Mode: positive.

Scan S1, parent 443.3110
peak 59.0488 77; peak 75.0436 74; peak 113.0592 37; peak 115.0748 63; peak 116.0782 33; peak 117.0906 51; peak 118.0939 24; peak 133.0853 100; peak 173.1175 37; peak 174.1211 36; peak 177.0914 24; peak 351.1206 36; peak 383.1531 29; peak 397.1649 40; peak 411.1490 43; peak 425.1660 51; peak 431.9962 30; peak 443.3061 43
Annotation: Small ions: 133.0853 C6H13O3+, 117.0906 C6H13O2+, 115.0748 C6H11O2+, 113.0592 C6H9O2+, 75.0436 C3H7O2+, 59.0488 C3H7O+. Often a marker: 133.0853 (polyethylene glycol unit); isomers are possible. Candidate ion formulas, none certain: C23H43N2O6+ (score 0.13, explains 38%). RT 321 s.

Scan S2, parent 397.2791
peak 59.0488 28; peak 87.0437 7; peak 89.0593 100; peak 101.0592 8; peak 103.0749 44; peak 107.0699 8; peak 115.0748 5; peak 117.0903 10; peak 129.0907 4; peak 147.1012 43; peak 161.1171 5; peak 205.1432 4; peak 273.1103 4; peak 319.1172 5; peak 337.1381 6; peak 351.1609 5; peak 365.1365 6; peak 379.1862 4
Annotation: Likely formula C19H40O8 ([M+H]+, ion C19H41O8+). Likely class: Organooxygen compounds. Confidence 0.81. RT 323 s.
Peaks: 59.0488 = C3H7O+ | 87.0437 = C4H7O2+ | 89.0593 = C4H9O2+ | 101.0592 = C5H9O2+ | 103.0749 = C5H11O2+ | 107.0699 = C4H11O3+ | 115.0748 = C6H11O2+ | 117.0903 = C6H13O2+ | 129.0907 = C7H13O2+ | 147.1012 = C7H15O3+ | 161.1171 = C8H17O3+ | 205.1432 = C10H21O4+ (loss of C9H20O4)

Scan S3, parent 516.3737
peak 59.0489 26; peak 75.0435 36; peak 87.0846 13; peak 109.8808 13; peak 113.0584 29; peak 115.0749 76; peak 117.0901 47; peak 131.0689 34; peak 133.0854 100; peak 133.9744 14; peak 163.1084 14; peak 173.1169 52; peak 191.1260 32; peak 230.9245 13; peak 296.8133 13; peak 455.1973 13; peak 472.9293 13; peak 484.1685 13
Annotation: Likely formula C24H50O10 ([M+NH4]+, ion C24H54NO10+). A better scan would help confirm this. Confidence 0.81. RT 349 s.
Peaks: 59.0489 = C3H7O+ | 75.0435 = C3H7O2+ | 113.0584 = C6H9O2+ | 115.0749 = C6H11O2+ | 117.0901 = C6H13O2+ | 131.0689 = C6H11O3+ | 133.0854 = C6H13O3+ | 173.1169 = C9H17O3+

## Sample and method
Source given for the study: environmental samples
Mass spectrometer: LTQ Orbitrap Elite
Site: Border Field
Latitude and longitude as deposited: 32.54 N, 117.13 W
Material: seawater or river water
Setting: surf zone
Extract: PPL solid-phase extraction
Method: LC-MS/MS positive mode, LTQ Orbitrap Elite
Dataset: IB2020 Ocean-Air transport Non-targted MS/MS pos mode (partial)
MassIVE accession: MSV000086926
